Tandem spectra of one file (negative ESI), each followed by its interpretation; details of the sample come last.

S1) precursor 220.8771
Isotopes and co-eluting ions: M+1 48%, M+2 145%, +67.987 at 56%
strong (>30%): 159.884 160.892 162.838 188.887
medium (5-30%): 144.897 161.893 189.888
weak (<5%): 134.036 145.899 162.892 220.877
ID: Likely inorganic or metal-containing ion. Retention 36.9 min. Collision energy 21.5.

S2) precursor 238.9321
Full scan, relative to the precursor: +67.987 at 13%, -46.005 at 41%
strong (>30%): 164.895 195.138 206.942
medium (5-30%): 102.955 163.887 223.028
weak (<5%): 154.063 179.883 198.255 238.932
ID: Likely inorganic or metal-containing ion. Retention 36.9 min. Collision energy 21.5.

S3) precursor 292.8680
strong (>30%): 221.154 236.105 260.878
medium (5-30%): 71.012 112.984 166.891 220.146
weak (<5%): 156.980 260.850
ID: Likely inorganic or metal-containing ion. A better scan would help confirm this. The spectrum may be mixed. Retention 36.9 min. Collision energy 21.5.

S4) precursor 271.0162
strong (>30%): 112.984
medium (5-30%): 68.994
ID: Likely inorganic or metal-containing ion. Retention 36.9 min. Collision energy 21.5.

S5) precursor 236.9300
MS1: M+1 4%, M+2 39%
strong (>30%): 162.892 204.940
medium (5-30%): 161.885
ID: Likely inorganic or metal-containing ion. Retention 36.9 min. Collision energy 21.5.

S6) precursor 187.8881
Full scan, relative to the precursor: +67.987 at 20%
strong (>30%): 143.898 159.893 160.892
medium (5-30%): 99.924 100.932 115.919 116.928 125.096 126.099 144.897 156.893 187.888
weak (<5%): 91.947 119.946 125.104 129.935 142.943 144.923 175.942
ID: Likely inorganic or metal-containing ion. Retention 36.9 min. Collision energy 21.5.

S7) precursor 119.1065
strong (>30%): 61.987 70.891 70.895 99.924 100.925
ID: Likely inorganic or metal-containing ion. A better scan would help confirm this. The spectrum may be mixed. Retention 36.9 min. Collision energy 21.5.

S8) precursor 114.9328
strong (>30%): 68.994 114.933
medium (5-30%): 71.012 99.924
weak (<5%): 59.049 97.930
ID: Likely inorganic or metal-containing ion. A better scan would help confirm this. The spectrum may be mixed. Retention 36.9 min. Collision energy 21.5.

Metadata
Species: Solanum lycopersicum
Acquired on: Thermo Q Exactive Plus Orbitrap
Preparation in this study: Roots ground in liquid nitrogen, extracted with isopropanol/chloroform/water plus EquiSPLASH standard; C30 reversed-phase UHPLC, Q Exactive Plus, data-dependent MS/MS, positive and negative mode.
This injection: material: roots; treatment: hypoxia (48 h waterlogging); strain: Moneymaker; method: C30 reversed phase, negative mode; extract: isopropanol/chloroform/methanol lipid extraction
Project: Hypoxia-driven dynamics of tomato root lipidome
